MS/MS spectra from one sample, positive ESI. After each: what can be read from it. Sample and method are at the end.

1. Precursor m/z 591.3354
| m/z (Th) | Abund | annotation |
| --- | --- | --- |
| 447.2932 | 100 | C21H44NaO8+ |
| 519.3141 | 65 | C24H48NaO10+ (loss of C3H4O2) |
| 591.3365 | 62 | C27H52NaO12+ precursor |
| 221.9531 | 9 |  |
| 74.0970 | 7 |  |
| 116.0718 | 5 |  |
| 421.7282 | 4 |  |
| 510.0357 | 3 |  |
Likely formula C27H52O12 ([M+Na]+, ion C27H52NaO12+). Another ion of the same compound would help confirm this. Elutes at 467 s.

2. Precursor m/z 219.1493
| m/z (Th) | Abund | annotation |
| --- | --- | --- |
| 94.0656 | 100 | C6H8N+ |
| 219.1501 | 80 | C13H19N2O+ precursor |
| 137.0710 | 54 | C7H9N2O+ (loss of C6H10) |
| 83.0861 | 12 | C6H11+ |
| 55.0550 | 6 | C4H7+ |
| 100.1124 | 6 | C6H14N+ |
| 120.0450 | 4 | C7H6NO+ (loss of C6H13N) |
| 159.1169 | 3 |  |
| 173.1331 | 3 |  |
| 145.1015 | 3 |  |
Likely 1-cyclohexyl-3-phenylurea, O=C(Nc1ccccc1)NC1CCCCC1 (C13H18N2O, [M+H]+). Likely class: Benzene and substituted derivatives. Elutes at 467 s.
Ranked candidates for C13H18N2O [M+H]+: 1-cyclohexyl-3-phenylurea, O=C(Nc1ccccc1)NC1CCCCC1 0.77; none of these 0.23

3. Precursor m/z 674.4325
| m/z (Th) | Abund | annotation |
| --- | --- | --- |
| 73.0291 | 100 | C3H5O2+ |
| 131.0709 | 47 | C6H11O3+ |
| 59.0499 | 29 | C3H7O+ |
| 87.0441 | 21 | C4H7O2+ |
| 220.1594 | 19 |  |
| 89.0600 | 17 | C4H9O2+ |
| 57.0340 | 14 | C3H5O+ |
| 113.0598 | 13 | C6H9O2+ |
| 103.0392 | 13 | C4H7O3+ |
| 74.0969 | 8 |  |
Likely formula C31H60O14 ([M+NH4]+, ion C31H64NO14+). A better scan would help confirm this. Elutes at 470 s.
Ranked candidates: CC(C)(C)OC(=O)CCOCCOCCOCCOCCOCCOCCOCCOCCOCCOCC(=O)OC(C)(C)C as [M+NH4]+ 0.07; COCCOCCOCCOCCOCCOCCOCCOCCOCCOCCOCCOCCN(C)C(=O)OC(C)(C)C as [M+H]+ 0.04; none of these 0.89

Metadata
Source given for the study: environmental samples
Acquired on: Q Exactive HF
Preparation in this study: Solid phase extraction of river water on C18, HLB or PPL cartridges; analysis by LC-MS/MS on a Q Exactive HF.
Extract: HLB solid phase extraction
Material: river water dissolved organic matter
Dataset: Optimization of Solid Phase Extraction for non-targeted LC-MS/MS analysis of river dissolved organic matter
